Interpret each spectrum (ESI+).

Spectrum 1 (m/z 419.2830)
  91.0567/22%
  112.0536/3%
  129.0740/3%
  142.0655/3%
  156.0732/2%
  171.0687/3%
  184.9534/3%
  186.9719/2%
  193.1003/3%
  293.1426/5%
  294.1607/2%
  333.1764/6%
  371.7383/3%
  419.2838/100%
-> Best ion formula, uncertain: C25H39O5+. This scan alone may not settle the call. Retention time: 6.9 min.

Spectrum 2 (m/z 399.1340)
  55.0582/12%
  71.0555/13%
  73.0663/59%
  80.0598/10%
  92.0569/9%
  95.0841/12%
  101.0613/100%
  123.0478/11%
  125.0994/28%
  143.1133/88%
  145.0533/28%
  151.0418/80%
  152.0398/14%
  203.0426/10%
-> No confident formula. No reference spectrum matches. Retention time: 6.9 min.

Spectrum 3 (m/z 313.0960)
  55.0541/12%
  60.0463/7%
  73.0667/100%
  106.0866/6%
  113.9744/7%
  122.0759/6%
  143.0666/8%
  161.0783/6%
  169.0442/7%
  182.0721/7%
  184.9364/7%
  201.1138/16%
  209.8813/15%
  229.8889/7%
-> Fragments with one fitting formula: 106.0866 C4H12NO2+, 55.0541 C4H7+. No confident formula. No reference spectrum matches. Retention time: 7.0 min.

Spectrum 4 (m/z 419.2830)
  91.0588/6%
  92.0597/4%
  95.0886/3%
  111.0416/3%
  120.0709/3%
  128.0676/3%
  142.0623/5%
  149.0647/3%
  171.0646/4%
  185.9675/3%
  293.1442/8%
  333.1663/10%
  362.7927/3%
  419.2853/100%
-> Fragments with one fitting formula: 142.0623 C5H8N3O2+. No confident formula. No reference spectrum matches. Retention time: 7.0 min.

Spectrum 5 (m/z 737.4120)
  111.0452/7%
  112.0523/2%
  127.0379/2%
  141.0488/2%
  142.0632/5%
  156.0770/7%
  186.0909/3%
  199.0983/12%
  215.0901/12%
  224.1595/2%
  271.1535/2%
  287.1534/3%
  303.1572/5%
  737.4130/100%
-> Fragments with one fitting formula: 111.0452 C6H7O2+. No confident formula. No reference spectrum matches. Retention time: 8.2 min.

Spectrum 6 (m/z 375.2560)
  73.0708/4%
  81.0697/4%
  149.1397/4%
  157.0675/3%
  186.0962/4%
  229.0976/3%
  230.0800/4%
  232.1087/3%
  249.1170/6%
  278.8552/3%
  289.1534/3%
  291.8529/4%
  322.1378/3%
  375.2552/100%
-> Best ion formula, uncertain: C23H35O4+. This scan alone may not settle the call. Retention time: 7.0 min.

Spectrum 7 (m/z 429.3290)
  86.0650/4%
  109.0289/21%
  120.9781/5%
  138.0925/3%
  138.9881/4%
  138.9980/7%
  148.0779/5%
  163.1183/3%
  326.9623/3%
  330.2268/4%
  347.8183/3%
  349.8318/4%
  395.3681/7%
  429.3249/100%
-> Fragments with one fitting formula: 138.0925 C8H12NO+. No confident formula. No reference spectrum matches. Retention time: 7.5 min.

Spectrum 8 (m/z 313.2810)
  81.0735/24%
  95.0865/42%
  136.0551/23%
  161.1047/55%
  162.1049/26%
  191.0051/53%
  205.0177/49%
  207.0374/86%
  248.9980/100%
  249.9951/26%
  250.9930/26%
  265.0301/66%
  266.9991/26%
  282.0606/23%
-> Fragments with one fitting formula: 95.0865 C7H11+. No confident formula. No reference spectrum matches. Retention time: 9.4 min.

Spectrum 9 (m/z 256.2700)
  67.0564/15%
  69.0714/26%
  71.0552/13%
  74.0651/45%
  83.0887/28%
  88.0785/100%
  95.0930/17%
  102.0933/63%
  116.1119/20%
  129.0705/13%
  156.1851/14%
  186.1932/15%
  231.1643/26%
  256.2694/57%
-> No confident formula. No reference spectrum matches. Retention time: 8.9 min.

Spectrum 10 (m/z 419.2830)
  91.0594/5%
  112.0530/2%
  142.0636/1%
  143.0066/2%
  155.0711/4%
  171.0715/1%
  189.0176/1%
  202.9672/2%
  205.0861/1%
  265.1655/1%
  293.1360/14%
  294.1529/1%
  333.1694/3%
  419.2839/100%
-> Best ion formula, uncertain: C25H39O5+. Retention time: 7.0 min.

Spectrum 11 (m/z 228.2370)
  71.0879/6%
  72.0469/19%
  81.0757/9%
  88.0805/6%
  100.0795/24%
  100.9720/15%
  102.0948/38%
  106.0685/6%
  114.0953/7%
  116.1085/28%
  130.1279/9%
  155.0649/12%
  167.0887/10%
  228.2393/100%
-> No confident formula. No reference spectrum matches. Retention time: 6.9 min.

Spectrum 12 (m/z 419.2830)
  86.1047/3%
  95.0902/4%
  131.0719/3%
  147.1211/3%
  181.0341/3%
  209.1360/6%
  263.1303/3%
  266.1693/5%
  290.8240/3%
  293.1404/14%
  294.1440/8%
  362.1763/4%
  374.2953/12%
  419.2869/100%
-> Fragments with one fitting formula: 131.0719 C6H11O3+. No confident formula. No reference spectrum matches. Retention time: 7.0 min.

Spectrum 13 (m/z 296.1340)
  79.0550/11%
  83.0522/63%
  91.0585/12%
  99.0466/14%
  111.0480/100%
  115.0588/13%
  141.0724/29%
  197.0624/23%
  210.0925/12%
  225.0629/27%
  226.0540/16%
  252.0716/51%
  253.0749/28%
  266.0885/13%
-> Fragments with one fitting formula: 79.0550 C6H7+. No confident formula. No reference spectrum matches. Retention time: 9.0 min.

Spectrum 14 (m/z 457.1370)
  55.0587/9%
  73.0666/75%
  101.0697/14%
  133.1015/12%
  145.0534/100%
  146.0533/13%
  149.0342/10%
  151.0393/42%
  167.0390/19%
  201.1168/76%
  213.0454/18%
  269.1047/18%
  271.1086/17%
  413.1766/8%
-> Fragments with one fitting formula: 133.1015 C10H13+. No confident formula. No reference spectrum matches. Retention time: 9.0 min.

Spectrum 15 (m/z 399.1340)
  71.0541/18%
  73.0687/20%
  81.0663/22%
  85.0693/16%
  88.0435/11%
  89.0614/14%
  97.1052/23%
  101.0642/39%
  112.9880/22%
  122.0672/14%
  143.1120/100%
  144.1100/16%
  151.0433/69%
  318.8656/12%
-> No confident formula. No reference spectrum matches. Retention time: 7.0 min.

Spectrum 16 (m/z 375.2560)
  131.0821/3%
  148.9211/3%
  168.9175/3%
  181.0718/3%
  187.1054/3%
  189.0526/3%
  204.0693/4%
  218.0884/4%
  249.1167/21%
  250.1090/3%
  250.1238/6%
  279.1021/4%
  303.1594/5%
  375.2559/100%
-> Best ion formula, uncertain: C23H35O4+. This scan alone may not settle the call. Retention time: 7.0 min.

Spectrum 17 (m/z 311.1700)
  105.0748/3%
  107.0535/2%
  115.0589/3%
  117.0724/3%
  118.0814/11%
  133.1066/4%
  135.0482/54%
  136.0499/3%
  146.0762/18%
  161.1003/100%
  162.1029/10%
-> Formula candidates: C17H27O3S+, score 0.76. If C17H27O3S+: peaks explained: 161.1003 C8H17OS+, 135.0482 C5H11O2S+. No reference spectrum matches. Retention time: 9.3 min.

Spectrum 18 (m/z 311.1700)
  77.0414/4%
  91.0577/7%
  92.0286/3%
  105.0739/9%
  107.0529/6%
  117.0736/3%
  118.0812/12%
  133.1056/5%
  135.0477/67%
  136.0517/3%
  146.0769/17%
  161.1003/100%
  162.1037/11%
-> Formula candidates: C17H27O3S+, score 0.43. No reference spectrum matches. Retention time: 9.3 min.

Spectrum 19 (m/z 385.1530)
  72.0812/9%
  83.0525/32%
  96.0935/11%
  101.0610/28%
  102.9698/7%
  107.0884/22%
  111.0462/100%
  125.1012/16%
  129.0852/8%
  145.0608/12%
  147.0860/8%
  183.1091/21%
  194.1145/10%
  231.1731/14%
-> Fragments with one fitting formula: 101.0610 C5H9O2+, 72.0812 C4H10N+. No confident formula. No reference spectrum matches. Retention time: 8.8 min.

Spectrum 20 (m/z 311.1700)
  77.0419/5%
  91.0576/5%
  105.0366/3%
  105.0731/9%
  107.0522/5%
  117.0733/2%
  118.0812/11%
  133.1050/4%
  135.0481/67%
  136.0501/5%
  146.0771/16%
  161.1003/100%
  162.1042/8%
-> Formula candidates: C17H27O3S+, score 0.41. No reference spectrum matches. Retention time: 9.3 min.

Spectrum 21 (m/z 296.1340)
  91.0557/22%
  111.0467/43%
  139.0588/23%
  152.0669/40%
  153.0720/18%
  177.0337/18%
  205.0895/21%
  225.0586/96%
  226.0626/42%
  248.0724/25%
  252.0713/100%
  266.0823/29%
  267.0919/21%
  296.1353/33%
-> No confident formula. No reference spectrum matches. Retention time: 9.1 min.

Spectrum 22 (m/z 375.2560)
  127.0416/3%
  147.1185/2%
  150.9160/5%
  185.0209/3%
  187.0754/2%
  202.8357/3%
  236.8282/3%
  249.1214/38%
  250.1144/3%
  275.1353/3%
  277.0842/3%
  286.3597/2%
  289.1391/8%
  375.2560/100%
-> Best ion formula, uncertain: C23H35O4+. This scan alone may not settle the call. Retention time: 7.0 min.

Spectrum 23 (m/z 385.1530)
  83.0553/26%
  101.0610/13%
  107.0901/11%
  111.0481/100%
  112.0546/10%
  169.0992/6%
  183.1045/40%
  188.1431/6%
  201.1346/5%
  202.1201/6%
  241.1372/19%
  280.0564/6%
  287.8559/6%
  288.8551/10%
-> Fragments with one fitting formula: 101.0610 C5H9O2+. No confident formula. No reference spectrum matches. Retention time: 8.8 min.

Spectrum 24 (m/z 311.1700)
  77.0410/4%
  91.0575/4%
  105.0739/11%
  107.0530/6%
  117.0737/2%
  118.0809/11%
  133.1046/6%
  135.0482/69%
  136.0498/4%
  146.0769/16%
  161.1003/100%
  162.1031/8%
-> Formula candidates: C17H27O3S+, score 0.76. If C17H27O3S+: fragment formulas: 161.1003 C8H17OS+, 135.0482 C5H11O2S+, 133.1046 C7H17S+, 107.0530 C4H11OS+, 105.0739 C5H13S+. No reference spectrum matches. Retention time: 9.3 min.

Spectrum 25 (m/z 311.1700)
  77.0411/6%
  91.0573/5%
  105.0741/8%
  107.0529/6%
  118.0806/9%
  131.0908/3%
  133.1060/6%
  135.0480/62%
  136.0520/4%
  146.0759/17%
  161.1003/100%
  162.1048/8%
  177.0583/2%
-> Formula candidates: C17H27O3S+, score 0.39. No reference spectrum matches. Retention time: 9.3 min.

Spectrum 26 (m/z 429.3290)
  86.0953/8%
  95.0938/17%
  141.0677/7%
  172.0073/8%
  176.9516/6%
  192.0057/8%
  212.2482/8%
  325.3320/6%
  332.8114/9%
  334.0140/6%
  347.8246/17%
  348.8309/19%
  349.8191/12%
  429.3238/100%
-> No confident formula. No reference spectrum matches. Retention time: 7.2 min.

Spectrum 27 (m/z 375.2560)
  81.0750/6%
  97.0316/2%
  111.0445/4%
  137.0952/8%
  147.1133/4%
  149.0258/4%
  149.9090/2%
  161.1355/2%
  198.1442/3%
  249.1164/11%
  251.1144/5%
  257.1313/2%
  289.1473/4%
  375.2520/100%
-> Fragments with one fitting formula: 147.1133 C6H15N2O2+. No confident formula. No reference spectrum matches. Retention time: 7.0 min.

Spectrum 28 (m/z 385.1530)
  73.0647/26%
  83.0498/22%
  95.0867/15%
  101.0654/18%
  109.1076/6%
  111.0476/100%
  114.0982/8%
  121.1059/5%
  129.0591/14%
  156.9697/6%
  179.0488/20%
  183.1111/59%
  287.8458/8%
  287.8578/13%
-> Fragments with one fitting formula: 95.0867 C7H11+, 83.0498 C5H7O+. No confident formula. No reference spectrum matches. Retention time: 8.8 min.

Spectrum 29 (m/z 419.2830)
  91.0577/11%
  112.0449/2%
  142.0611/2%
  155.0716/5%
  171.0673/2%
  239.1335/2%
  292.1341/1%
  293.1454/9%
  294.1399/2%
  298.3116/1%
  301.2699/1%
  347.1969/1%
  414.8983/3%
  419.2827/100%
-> Best ion formula, uncertain: C25H39O5+. This scan alone may not settle the call. Retention time: 7.0 min.

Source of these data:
Organism or sample type: Bacillus velezensis and Rhizoctonia solani
Mass spectrometer: Xevo G2 Q-Tof
Preparation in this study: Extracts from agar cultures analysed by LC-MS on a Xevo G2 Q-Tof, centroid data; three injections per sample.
This injection: setting: co-culture zone, pathogen side; treatment: co-culture with R. solani
Project: Cocultivos B. velezensis contra patogenos B. glumae, G. graminis y R. solani
Keywords: coculture
